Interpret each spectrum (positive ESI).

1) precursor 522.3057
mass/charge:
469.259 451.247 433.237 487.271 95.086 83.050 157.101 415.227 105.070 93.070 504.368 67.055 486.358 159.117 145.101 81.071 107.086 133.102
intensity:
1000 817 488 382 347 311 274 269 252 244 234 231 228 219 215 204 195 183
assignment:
[C28H37O6+ loss of 2 H2O + NH3] - [C28H33O4+ loss of H11NO4] [C28H39O7+ loss of H2O + NH3] [C7H11+] [C5H7O+] [C12H13+] - [C8H9+] [C7H9+] - [C5H7+] - [C12H15+] [C11H13+] [C6H9+] [C8H11+] [C10H13+]
Annotation: Best ion formula, uncertain: C28H44NO8+. Estimated probability 0.88. Collision energy 27.5.

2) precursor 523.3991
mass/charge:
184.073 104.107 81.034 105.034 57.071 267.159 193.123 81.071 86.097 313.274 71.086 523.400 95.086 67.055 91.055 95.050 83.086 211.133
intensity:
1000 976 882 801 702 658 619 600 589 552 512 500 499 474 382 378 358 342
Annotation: Fragments with one fitting formula: 104.107 C5H14NO+, 95.086 C7H11+, 95.050 C6H7O+, 91.055 C7H7+. Often a marker: 104.107 (choline), 91.055 (benzyl or tropylium); isomers are possible. No confident formula. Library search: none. Collision energy 27.5.

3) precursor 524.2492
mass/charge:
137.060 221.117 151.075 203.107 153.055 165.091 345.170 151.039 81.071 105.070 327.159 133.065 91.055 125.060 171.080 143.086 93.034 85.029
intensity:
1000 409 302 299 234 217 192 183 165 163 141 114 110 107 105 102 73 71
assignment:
[C8H9O2+] [C13H17O3+] [C9H11O2+] [C13H15O2+] [C8H9O3+] [C10H13O2+] [C20H25O5+] [C8H7O3+] [C6H9+] [C8H9+] [C20H23O4+] [C9H9O+] [C7H7+] [C7H9O2+] [C12H11O+] [C11H11+] [C6H5O+] [C4H5O2+]
Annotation: Tentatively COc1cc(C2OC(c3ccc(OC4OC(CO)C(O)C(O)C4O)c(OC)c3)C(C)C2C)ccc1O or a related isomer (C26H34O10, [M+NH4]+). Class: Lignan glycosides. Estimated probability 0.51. Collision energy 27.5.
Possible structures for C26H34O10 [M+NH4]+ (probability): COc1cc(C2OC(c3ccc(OC4OC(CO)C(O)C(O)C4O)c(OC)c3)C(C)C2C)ccc1O: 0.27; other: 0.73

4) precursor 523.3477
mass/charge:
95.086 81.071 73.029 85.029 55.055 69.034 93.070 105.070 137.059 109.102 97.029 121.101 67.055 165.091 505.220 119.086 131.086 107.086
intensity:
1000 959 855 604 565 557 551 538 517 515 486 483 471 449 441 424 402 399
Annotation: Fragments with one fitting formula: 165.091 C10H13O2+, 131.086 C10H11+, 121.101 C9H13+, 119.086 C9H11+, 109.102 C8H13+, 107.086 C8H11+, 105.070 C8H9+, 95.086 C7H11+, 93.070 C7H9+, 85.029 C4H5O2+. No confident formula. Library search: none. Collision energy 27.5.

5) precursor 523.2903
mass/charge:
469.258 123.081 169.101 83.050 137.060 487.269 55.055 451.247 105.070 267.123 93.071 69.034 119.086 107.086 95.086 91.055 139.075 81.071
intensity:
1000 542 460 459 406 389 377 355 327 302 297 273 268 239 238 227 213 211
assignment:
- [C8H11O+] [C13H13+] [C5H7O+] [C8H9O2+] [C28H39O7+ loss of 2 H2O] [C4H7+] - [C8H9+] [C14H19O5+] [C7H9+] [C4H5O+] [C9H11+] [C8H11+] [C7H11+] [C7H7+] [C8H11O2+] [C6H9+]
Annotation: Best ion formula, uncertain: C28H43O9+. Estimated probability 0.84. Collision energy 27.5.

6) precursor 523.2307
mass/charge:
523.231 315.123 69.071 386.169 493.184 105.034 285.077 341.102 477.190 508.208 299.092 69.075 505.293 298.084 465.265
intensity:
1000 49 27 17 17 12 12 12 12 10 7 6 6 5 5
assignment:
[precursor] [C18H19O5+] [C5H9+] - [C26H30NaO8+ loss of C2H6] [C7H5O+] [C16H13O5+] [C19H17O6+] [C26H30NaO7+ loss of C2H6O] [C27H33NaO8+•] [C17H15O5+] - - [C17H14O5+•] -
Annotation: Tentatively Angeloylgomisin H, CC=C(C)C(=O)Oc1c(OC)c(OC)cc2c1-c1c(cc(OC)c(OC)c1OC)CC(C)(O)C(C)C2 or a related isomer (C28H36O8, [M+Na]+). Estimated probability 0.53. Collision energy 27.5.
Possible structures for C28H36O8 [M+Na]+ (probability): Angeloylgomisin H, CC=C(C)C(=O)Oc1c(OC)c(OC)cc2c1-c1c(cc(OC)c(OC)c1OC)CC(C)(O)C(C)C2: 0.39; CC=C(C)C(=O)Oc1c(OC)c(OC)cc2c1-c1c(cc(OC)c(OC)c1OC)C(O)C(C)C(C)C2: 0.16; CC=C(C)C(=O)Oc1cc2c(c(OC)c1OC)-c1c(cc(OC)c(OC)c1OC)CC(C)(O)C(C)C2: 0.09; other: 0.36

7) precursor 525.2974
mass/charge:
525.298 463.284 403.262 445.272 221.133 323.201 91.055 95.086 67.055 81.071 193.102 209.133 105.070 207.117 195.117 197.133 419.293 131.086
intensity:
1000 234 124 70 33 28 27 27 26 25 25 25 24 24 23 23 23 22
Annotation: Fragments with one fitting formula: 131.086 C10H11+, 105.070 C8H9+, 95.086 C7H11+, 91.055 C7H7+. No confident formula. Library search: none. Collision energy 27.5.

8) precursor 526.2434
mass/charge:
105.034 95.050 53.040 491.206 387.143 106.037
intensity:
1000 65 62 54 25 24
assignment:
[C7H5O+] [C6H7O+] [C4H5+] [C29H31O7+ loss of H2O + NH3] - -
Annotation: Best ion formula, uncertain: C29H36NO8+. Estimated probability 0.81. Collision energy 27.5.

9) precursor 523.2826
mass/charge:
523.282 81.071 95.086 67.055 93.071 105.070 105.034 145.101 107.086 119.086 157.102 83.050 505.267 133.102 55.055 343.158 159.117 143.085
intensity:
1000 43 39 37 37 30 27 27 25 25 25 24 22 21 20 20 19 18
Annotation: Fragments with one fitting formula: 159.117 C12H15+, 157.102 C12H13+, 145.101 C11H13+, 133.102 C10H13+, 119.086 C9H11+, 107.086 C8H11+, 105.070 C8H9+, 93.071 C7H9+, 83.050 C5H7O+. No confident formula. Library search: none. Collision energy 27.5.

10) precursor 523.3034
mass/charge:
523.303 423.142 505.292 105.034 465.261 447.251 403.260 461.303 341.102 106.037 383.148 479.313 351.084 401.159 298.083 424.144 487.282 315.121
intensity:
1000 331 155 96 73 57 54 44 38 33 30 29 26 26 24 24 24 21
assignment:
[precursor] - [C30H42NaO5+ loss of H2O] [C7H5O+] [C27H38NaO5+ loss of C3H6O] [C27H36NaO4+ loss of C3H8O2] - [C29H42NaO3+ loss of CH2O3] - - - [C29H44NaO4+ loss of CO2] - - - - - [C16H20NaO5+]
Annotation: Best ion formula, uncertain: C30H44NaO6+. Estimated probability 0.84. Collision energy 27.5.

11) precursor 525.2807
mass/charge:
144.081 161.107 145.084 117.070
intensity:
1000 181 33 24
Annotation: Fragments with one fitting formula: 161.107 C10H13N2+, 144.081 C10H10N+. Tentative formulas, best first: C26H41N2O9+ (score 0.44, explains 90%). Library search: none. Collision energy 27.5.

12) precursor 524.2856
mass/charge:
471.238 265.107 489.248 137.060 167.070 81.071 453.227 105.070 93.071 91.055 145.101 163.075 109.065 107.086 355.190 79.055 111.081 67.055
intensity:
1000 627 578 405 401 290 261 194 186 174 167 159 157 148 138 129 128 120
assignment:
[C27H35O7+ loss of 2 H2O + NH3] [C14H17O5+] [C27H37O8+ loss of H2O + NH3] [C8H9O2+] [C9H11O3+] [C6H9+] [C27H33O6+ loss of H9NO3] [C8H9+] [C7H9+] [C7H7+] [C11H13+] [C10H11O2+] [C7H9O+] [C8H11+] - [C6H7+] [C7H11O+] [C5H7+]
Annotation: Best ion formula, uncertain: C27H42NO9+. Estimated probability 0.80. Collision energy 27.5.

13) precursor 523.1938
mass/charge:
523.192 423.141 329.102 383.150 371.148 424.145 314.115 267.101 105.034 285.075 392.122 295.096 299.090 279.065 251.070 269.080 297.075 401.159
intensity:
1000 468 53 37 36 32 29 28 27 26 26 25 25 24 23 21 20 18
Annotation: No confident formula. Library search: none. Collision energy 27.5.

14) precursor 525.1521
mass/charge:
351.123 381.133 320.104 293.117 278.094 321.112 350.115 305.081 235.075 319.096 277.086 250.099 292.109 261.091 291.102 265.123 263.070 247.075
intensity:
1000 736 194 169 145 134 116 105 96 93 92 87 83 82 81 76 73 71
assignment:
[C21H19O5+] [C22H21O6+] [C20H16O4+•] [C19H17O3+] [C18H14O3+•] [C20H17O4+] [C21H18O5+•] [C19H13O4+] [C16H11O2+] [C20H15O4+] [C18H13O3+] - - [C18H13O2+] [C19H15O3+] [C18H17O2+] [C17H11O3+] [C17H11O2+]
Annotation: Best ion formula, uncertain: C29H26NaO8+. Estimated probability 0.58. Collision energy 27.5.
Possible structures for C29H26O8 [M+Na]+ (probability): schisandrene, C=C1C(C)Cc2cc3c(c(OC)c2-c2c(cc4c(c2OC)OCO4)C1OC(=O)c1ccccc1)OCO3: 0.38; other: 0.62

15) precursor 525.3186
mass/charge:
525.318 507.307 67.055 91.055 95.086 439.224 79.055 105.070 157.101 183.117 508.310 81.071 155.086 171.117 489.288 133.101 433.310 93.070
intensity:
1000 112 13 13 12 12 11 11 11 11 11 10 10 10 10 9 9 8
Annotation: C30H46NaO6+; most likely C30H46O6 as [M+Na]+. No structure assigned. Collision energy 27.5.

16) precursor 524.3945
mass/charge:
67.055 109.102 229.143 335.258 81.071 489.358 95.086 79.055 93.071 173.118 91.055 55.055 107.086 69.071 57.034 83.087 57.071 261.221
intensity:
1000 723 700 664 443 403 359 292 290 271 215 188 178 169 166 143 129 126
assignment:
[C5H7+] [C8H13+] [C12H21O4+] [C21H35O3+] [C6H9+] [C30H49O5+ loss of H2O + NH3] [C7H11+] [C6H7+] [C7H9+] [C9H17O3+] [C7H7+] [C4H7+] [C8H11+] [C5H9+] [C3H5O+] [C6H11+] [C4H9+] [C18H29O+]
Annotation: Best ion formula, uncertain: C30H54NO6+. Collision energy 27.5.

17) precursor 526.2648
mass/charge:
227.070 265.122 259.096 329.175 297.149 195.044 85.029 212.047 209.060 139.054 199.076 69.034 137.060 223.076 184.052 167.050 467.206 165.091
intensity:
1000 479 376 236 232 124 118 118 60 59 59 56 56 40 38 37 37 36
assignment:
[C14H11O3+] [C18H17O2+] [C15H15O4+] [C20H25O4+] - [C13H7O2+] [C4H5O2+] [C13H8O3+•] [C14H9O2+] [C11H7+] [C13H11O2+] [C4H5O+] [C8H9O2+] [C15H11O2+] - - - -
Annotation: C26H40NO10+; most likely C26H36O10 as [M+NH4]+. No structure assigned. Estimated probability 0.79. Collision energy 27.5.

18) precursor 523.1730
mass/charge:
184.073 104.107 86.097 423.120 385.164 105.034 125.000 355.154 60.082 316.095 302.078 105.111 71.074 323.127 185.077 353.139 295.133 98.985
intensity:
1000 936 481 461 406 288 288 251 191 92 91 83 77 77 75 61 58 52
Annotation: Fragments with one fitting formula: 104.107 C5H14NO+, 86.097 C5H12N+. Often a marker: 104.107 (choline); isomers are possible. No confident formula. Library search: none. Collision energy 27.5.

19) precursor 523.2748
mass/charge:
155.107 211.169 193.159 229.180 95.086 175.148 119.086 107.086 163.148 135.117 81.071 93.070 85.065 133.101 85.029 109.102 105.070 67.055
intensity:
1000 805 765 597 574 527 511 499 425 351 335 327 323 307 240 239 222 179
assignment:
[C9H15O2+] [C13H23O2+] [C13H21O+] [C13H25O3+] [C7H11+] [C13H19+] [C9H11+] [C8H11+] [C12H19+] [C10H15+] [C6H9+] [C7H9+] [C5H9O+] [C10H13+] [C4H5O2+] [C8H13+] [C8H9+] [C5H7+]
Annotation: C24H43O12+; most likely C24H42O12 as [M+H]+. No structure assigned. Estimated probability 0.90. Collision energy 27.5.

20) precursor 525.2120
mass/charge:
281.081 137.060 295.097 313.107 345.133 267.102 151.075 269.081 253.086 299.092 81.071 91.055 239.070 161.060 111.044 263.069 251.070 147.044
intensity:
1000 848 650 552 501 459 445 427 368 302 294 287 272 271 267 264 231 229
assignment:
[C17H13O4+] [C8H9O2+] [C18H15O4+] [C18H17O5+] [C19H21O6+] [C17H15O3+] [C9H11O2+] [C16H13O4+] [C16H13O3+] [C17H15O5+] [C6H9+] [C7H7+] [C15H11O3+] [C10H9O2+] [C6H7O2+] - [C16H11O3+] [C9H7O2+]
Annotation: Best ion formula, uncertain: C29H33O9+. Estimated probability 0.81. Collision energy 27.5.

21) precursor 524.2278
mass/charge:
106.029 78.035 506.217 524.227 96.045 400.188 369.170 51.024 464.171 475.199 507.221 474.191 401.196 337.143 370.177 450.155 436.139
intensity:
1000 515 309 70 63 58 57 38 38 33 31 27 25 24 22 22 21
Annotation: Mass differences fit H2O to 506.217. Fragments with one fitting formula: 96.045 C5H6NO+. No confident formula. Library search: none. Collision energy 27.5.

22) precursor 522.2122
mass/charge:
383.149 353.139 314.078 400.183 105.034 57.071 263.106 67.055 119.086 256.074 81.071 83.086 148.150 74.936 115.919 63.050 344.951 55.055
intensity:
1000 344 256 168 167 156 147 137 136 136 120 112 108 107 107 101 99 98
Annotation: Fragments with one fitting formula: 119.086 C9H11+, 83.086 C6H11+. No confident formula. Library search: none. Collision energy 27.5.

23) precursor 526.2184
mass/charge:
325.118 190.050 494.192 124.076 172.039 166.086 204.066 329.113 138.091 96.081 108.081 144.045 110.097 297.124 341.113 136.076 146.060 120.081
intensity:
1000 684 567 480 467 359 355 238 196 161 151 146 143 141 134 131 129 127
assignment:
[C18H17N2O4+] [C10H8NO3+] [C26H28N3O7+ loss of CH4O] [C7H10NO+] [C10H6NO2+] [C9H12NO2+] [C11H10NO3+] [C17H17N2O5+] [C8H12NO+] [C6H10N+] [C7H10N+] [C9H6NO+] [C7H12N+] [C17H17N2O3+] [C18H17N2O5+] [C8H10NO+] [C9H8NO+] [C8H10N+]
Annotation: C27H32N3O8+; most likely C27H31N3O8 as [M+H]+. No structure assigned. Estimated probability 0.78. Collision energy 27.5.

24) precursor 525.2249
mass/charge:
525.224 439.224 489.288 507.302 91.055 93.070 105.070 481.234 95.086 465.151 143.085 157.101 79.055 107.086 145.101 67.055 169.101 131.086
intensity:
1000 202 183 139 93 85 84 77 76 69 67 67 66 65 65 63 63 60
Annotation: Mass differences fit C3H2O3 to 439.224. Fragments with one fitting formula: 169.101 C13H13+, 157.101 C12H13+, 145.101 C11H13+, 143.085 C11H11+, 131.086 C10H11+, 107.086 C8H11+, 105.070 C8H9+, 95.086 C7H11+, 93.070 C7H9+, 91.055 C7H7+. Often a marker: 91.055 (benzyl or tropylium); isomers are possible. No confident formula. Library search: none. Collision energy 27.5.

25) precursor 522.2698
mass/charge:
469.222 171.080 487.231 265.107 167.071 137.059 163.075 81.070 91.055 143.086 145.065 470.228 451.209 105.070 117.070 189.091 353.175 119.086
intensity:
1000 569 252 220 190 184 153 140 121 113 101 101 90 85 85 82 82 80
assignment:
[C27H33O7+ loss of 2 H2O + NH3] [C12H11O+] - [C14H17O5+] [C9H11O3+] [C8H9O2+] [C10H11O2+] [C6H9+] [C7H7+] [C11H11+] [C10H9O+] - - [C8H9+] [C9H9+] [C12H13O2+] - [C9H11+]
Annotation: Best ion formula, uncertain: C27H40NO9+. Estimated probability 0.63. Collision energy 27.5.

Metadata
Species named by the depositors: Schisandra chinensis
Mass spectrometer: Q Exactive
Title: Reference metabolome of Schisandra chinensis, several tissues, redundant spectra removed
